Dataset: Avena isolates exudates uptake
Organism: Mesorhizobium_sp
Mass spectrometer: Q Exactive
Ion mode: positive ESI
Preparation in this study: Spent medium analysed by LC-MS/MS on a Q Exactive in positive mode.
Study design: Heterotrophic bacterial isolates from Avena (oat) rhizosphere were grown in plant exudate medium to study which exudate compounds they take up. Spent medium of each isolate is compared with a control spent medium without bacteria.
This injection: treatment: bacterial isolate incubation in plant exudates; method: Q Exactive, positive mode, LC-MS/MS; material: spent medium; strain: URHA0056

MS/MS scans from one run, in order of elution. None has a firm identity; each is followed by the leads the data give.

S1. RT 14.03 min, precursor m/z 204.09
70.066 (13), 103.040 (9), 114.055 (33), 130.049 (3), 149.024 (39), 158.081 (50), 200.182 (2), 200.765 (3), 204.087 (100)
Low-mass fragments fit 70.066 C4H8N+. Often a marker: 70.066 (proline immonium); isomers are possible. No confident formula. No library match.

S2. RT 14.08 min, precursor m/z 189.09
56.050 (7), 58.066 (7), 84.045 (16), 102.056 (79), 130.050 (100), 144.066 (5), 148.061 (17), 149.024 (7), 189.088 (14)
Low-mass fragments fit 58.066 C3H8N+, 56.050 C3H6N+. No confident formula. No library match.

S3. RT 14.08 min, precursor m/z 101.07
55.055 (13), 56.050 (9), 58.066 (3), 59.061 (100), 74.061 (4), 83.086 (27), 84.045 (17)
Low-mass fragments fit 84.045 C4H6NO+, 59.061 C2H7N2+, 56.050 C3H6N+, 55.055 C4H7+. Often a marker: 84.045 (glutamate or glutamine fragment); isomers are possible. No confident formula. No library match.

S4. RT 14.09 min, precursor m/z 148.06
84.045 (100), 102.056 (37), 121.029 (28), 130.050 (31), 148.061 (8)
Low-mass fragments fit 130.050 C5H8NO3+, 102.056 C4H8NO2+, 84.045 C4H6NO+. Often a marker: 84.045 (glutamate or glutamine fragment); isomers are possible. No confident formula. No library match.

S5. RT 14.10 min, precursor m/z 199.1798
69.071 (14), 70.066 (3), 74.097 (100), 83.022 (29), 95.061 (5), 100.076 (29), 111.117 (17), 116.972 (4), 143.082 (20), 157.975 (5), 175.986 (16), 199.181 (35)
Low-mass fragments fit 111.117 C8H15+, 100.076 C5H10NO+, 74.097 C4H12N+, 69.071 C5H9+. No confident formula. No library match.

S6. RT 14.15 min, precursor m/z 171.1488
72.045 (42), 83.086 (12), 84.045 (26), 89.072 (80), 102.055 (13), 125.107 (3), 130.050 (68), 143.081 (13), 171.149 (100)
Low-mass fragments fit 89.072 C3H9N2O+, 84.045 C4H6NO+, 83.086 C6H11+, 72.045 C3H6NO+. Often a marker: 84.045 (glutamate or glutamine fragment); isomers are possible. No confident formula. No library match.

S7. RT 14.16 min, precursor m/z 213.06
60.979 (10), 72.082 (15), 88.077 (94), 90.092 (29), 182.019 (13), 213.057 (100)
No confident formula. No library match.

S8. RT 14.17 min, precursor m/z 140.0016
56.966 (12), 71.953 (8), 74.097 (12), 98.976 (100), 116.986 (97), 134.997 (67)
Likely inorganic or metal-containing ion. (p = 0.80)

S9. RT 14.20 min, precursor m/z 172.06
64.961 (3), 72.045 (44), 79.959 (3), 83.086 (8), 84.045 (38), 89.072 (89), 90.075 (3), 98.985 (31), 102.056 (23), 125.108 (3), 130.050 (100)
Low-mass fragments fit 130.050 C5H8NO3+, 102.056 C4H8NO2+, 84.045 C4H6NO+, 72.045 C3H6NO+. Often a marker: 84.045 (glutamate or glutamine fragment); isomers are possible. No confident formula. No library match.

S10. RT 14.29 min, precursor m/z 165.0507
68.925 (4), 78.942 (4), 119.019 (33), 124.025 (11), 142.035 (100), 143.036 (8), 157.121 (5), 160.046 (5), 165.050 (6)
Probably not a sample metabolite as such: magnesium adduct ion, MgC6H9N2O2+. (p = 0.94)

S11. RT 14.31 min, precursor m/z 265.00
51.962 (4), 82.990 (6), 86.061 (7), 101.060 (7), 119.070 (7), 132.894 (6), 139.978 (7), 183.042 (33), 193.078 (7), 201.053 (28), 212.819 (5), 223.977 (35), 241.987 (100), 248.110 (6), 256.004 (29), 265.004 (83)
No confident formula. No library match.

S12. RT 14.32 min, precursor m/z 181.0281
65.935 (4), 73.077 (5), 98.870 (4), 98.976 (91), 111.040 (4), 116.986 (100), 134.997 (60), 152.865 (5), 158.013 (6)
Probably not a sample metabolite as such: calcium adduct ion, CaC9H10Na+. (p = 0.95)

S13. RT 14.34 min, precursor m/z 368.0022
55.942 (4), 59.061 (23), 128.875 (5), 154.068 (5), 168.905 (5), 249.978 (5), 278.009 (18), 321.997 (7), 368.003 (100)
Low-mass fragments fit 59.061 C2H7N2+. No confident formula. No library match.

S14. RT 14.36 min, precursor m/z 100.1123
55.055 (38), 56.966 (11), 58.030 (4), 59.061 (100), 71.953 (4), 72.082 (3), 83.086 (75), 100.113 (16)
Low-mass fragments fit 83.086 C6H11+, 55.055 C4H7+. No confident formula. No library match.

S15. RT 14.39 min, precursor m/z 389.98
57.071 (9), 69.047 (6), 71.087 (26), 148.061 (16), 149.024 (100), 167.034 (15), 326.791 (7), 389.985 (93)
Low-mass fragments fit 71.087 C5H11+, 57.071 C4H9+. No confident formula. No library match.

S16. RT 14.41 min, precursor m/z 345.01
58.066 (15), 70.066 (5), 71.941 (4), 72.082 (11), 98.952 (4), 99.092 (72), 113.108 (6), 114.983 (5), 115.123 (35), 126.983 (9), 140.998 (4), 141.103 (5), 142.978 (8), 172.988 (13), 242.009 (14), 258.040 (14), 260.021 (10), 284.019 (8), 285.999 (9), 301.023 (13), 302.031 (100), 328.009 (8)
Low-mass fragments fit 115.123 C6H15N2+, 113.108 C6H13N2+, 99.092 C5H11N2+, 72.082 C4H10N+, 70.066 C4H8N+, 58.066 C3H8N+. No confident formula. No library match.

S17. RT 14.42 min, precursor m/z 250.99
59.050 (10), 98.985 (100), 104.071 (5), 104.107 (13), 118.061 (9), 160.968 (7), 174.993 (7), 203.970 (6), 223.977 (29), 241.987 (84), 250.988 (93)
Likely inorganic or metal-containing ion. (p = 0.80)

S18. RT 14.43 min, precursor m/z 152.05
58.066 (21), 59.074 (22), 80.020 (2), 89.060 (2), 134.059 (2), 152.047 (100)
Low-mass fragments fit 89.060 C4H9O2+, 58.066 C3H8N+. No confident formula. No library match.

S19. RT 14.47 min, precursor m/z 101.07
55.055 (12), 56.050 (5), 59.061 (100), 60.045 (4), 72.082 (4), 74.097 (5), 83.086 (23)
Low-mass fragments fit 59.061 C2H7N2+, 55.055 C4H7+. No confident formula. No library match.

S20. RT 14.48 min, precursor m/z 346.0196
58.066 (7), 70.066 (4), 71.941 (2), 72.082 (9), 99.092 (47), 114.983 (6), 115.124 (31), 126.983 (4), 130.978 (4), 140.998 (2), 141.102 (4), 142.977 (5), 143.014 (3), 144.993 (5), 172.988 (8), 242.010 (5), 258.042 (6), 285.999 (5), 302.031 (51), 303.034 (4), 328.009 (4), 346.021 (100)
Low-mass fragments fit 115.124 C6H15N2+, 99.092 C5H11N2+, 72.082 C4H10N+, 70.066 C4H8N+, 58.066 C3H8N+. No confident formula. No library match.

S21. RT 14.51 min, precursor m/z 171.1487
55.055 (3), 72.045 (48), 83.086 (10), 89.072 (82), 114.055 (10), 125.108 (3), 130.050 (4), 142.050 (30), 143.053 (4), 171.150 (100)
Low-mass fragments fit 89.072 C3H9N2O+, 83.086 C6H11+, 72.045 C3H6NO+. No confident formula. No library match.

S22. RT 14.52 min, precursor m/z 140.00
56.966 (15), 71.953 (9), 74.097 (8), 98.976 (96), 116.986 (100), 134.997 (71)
Likely inorganic or metal-containing ion. (p = 0.80)
